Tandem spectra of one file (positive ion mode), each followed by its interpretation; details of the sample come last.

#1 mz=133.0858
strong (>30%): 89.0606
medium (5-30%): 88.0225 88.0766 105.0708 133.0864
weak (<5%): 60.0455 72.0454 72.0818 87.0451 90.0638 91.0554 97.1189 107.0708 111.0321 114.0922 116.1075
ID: By mass alone: 89.0606 C4H9O2+, 88.0766 C4H10NO+. No formula scored well. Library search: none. It comes off at 101 s.

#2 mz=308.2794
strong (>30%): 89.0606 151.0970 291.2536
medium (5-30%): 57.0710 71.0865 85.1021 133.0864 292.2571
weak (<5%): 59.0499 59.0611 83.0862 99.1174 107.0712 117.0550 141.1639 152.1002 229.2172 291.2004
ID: By mass alone: 89.0606 C4H9O2+, 85.1021 C6H13+. No formula scored well. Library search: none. It comes off at 104 s.

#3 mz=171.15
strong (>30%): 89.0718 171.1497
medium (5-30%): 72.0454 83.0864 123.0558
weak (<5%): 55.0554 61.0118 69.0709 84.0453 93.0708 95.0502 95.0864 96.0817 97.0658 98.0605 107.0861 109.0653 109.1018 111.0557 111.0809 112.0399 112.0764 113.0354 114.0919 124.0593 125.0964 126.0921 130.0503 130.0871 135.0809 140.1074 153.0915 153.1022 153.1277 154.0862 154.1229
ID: By mass alone: 125.0964 C8H13O+, 111.0809 C7H11O+, 109.1018 C8H13+, 96.0817 C6H10N+, 89.0718 C3H9N2O+, 83.0864 C6H11+. No formula scored well. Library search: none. It comes off at 105 s.

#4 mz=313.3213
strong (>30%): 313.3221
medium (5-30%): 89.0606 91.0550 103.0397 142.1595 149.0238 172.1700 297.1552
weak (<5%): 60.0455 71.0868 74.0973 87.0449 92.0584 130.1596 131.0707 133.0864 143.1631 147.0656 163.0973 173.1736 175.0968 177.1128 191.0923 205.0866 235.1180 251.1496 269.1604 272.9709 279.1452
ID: By mass alone: 172.1700 C10H22NO+, 142.1595 C9H20N+, 103.0397 C4H7O3+, 91.0550 C7H7+, 89.0606 C4H9O2+, 87.0449 C4H7O2+. No formula scored well. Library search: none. It comes off at 107 s.

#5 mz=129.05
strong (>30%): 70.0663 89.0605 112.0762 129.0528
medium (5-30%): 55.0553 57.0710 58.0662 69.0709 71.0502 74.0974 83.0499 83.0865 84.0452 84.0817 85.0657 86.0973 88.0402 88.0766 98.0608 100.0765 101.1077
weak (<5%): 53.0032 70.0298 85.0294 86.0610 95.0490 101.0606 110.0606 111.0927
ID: No formula scored well. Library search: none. It comes off at 108 s.

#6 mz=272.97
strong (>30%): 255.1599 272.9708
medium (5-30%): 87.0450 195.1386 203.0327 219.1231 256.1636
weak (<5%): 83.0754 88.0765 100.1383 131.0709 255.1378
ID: No formula scored well. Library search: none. It comes off at 108 s.

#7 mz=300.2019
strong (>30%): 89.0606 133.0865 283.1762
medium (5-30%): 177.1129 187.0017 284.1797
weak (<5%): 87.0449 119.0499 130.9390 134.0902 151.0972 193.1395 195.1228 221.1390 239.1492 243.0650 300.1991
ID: By mass alone: 89.0606 C4H9O2+. No formula scored well. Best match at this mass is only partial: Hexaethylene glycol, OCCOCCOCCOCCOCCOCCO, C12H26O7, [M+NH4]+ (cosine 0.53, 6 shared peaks). It comes off at 111 s.

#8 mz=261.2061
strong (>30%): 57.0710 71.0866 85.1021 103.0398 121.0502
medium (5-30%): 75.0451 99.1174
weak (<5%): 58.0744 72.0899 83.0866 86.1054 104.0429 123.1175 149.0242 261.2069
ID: By mass alone: 121.0502 C4H9O4+, 103.0398 C4H7O3+, 99.1174 C7H15+, 85.1021 C6H13+. No formula scored well. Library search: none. It comes off at 113 s.

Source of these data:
Organism or sample type: Avena barbata
Instrument: Q Exactive
Preparation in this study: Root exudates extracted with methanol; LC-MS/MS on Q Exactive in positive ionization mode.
Sample metadata: method: positive mode, MS/MS, Q Exactive; time: 12 weeks; extract: methanol; material: root exudate; setting: hydroponic culture
Data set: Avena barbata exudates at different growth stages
Tags: Plant exudates, LCMS, Avena
